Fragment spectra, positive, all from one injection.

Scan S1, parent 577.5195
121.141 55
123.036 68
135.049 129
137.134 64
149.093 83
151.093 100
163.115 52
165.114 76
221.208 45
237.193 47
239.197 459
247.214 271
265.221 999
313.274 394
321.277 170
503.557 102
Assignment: Tentative composition C37H69O4+. Much of the strong signal is not assigned to this ion. Retention time: 23.6 min.

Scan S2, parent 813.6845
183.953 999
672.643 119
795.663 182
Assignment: The ion is C47H94N2O6P+. This scan alone may not settle the call. Much of the strong signal is not assigned to this ion. Retention time: 23.4 min.

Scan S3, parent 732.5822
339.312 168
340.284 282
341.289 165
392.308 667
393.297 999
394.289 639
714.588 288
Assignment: Tentative composition C41H81NO7P+. The selected precursor is its M+2 isotope peak. Retention time: 23.3 min.

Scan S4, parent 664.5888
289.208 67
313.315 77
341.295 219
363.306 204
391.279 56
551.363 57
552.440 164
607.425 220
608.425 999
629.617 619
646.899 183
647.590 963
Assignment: Tentative composition C41H78NO5+. Much of the strong signal is not assigned to this ion. Retention time: 24.1 min.

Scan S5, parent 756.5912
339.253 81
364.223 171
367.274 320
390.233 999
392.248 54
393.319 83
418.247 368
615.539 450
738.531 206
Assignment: Tentative composition C43H83NO7P+. This scan alone may not settle the call. Retention time: 23.3 min.

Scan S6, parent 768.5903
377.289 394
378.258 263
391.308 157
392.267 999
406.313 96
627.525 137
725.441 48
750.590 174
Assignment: The ion is C44H83NO7P+. This scan alone may not settle the call. Retention time: 23.4 min.

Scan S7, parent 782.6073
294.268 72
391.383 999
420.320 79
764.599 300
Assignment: Tentative composition C45H85NO7P+. This scan alone may not settle the call. Retention time: 23.8 min.

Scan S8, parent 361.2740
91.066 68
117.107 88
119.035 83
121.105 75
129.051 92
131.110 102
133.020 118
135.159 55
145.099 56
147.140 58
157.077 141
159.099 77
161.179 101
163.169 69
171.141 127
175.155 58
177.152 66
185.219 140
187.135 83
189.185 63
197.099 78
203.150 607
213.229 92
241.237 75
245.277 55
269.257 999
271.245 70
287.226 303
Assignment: The ion is C23H37O3+. This scan alone may not settle the call. Much of the strong signal is not assigned to this ion. Retention time: 23.5 min.

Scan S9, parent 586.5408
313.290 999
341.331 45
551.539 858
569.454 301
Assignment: The ion is C35H72NO5+. This scan alone may not settle the call. Much of the strong signal is not assigned to this ion. Retention time: 23.5 min.

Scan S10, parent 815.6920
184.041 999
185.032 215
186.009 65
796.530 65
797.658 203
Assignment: Tentatively the lipid SM 42:2;O2 (C47H93N2O6P, [M+H]+). The selected precursor is its M+2 isotope peak. Confidence 0.63. Retention time: 23.8 min.

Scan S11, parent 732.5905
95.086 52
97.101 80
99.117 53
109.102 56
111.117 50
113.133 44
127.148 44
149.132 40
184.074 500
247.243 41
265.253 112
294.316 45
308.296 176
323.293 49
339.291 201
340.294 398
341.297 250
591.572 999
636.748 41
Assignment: Tentative composition C41H83NO7P+. Class: Glycerophospholipids. Confidence 0.81. Retention time: 23.5 min.
Peaks: 591.572 C39H75O3+; 339.291 C21H39O3+; 308.296 C20H38NO+; 294.316 C20H40N+; 265.253 C18H33O+; 247.243 C18H31+; 184.074 C5H15NO4P+; 149.132 C11H17+; 127.148 C9H19+; 113.133 C8H17+; 111.117 C8H15+; 109.102 C8H13+; 99.117 C7H15+; 97.101 C7H13+; 95.086 C7H11+

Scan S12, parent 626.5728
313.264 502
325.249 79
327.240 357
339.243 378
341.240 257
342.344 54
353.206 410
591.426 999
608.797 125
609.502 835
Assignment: Tentative composition C38H76NO5+. This scan alone may not settle the call. Much of the strong signal is not assigned to this ion. Retention time: 24.1 min.

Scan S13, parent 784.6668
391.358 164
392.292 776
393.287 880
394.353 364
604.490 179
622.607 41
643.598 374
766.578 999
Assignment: Tentative composition C46H90NO8+. This scan alone may not settle the call. Confidence 0.75. Retention time: 23.8 min.
Peaks: 393.287 C23H39NO4+•; 392.292 C24H40O4+•; 391.358 C26H47O2+

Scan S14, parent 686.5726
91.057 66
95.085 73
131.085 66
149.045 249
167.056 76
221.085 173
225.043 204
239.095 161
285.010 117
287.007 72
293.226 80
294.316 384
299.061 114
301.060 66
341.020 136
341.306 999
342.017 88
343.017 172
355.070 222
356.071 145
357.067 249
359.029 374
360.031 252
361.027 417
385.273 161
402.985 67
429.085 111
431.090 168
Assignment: The ion is C43H76NO5+. Retention time: 23.3 min.

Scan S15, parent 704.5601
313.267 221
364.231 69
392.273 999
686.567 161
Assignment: Tentative composition C39H79NO7P+. This scan alone may not settle the call. Much of the strong signal is not assigned to this ion. Retention time: 23.3 min.

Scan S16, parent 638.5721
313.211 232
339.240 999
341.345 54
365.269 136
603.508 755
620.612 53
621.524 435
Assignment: The ion is C39H76NO5+. This scan alone may not settle the call. Much of the strong signal is not assigned to this ion. Retention time: 23.7 min.

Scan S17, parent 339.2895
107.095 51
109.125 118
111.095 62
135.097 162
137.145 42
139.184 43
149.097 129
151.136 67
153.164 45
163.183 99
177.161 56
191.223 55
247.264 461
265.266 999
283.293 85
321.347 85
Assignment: The ion is C21H39O3+. This scan alone may not settle the call. Much of the strong signal is not assigned to this ion. Retention time: 23.6 min.

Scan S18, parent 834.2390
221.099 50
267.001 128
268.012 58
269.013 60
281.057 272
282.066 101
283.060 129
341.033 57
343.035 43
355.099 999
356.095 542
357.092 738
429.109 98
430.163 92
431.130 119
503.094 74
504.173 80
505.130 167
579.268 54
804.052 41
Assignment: Likely siloxane background ion. This scan alone may not settle the call. Confidence 0.93. Retention time: 23.7 min.

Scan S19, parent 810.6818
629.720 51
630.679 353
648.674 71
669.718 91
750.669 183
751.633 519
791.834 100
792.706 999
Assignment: Tentative composition C48H92NO8+. This scan alone may not settle the call. Much of the strong signal is not assigned to this ion. Retention time: 23.8 min.

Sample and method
Sample origin: Homo sapiens
Mass spectrometer: LTQ Orbitrap Velos
Study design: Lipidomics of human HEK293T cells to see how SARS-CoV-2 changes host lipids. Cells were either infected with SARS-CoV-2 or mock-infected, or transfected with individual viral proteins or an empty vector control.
Sample metadata: strain: HEK293T-ACE2; treatment: mock infection; material: cells
Study: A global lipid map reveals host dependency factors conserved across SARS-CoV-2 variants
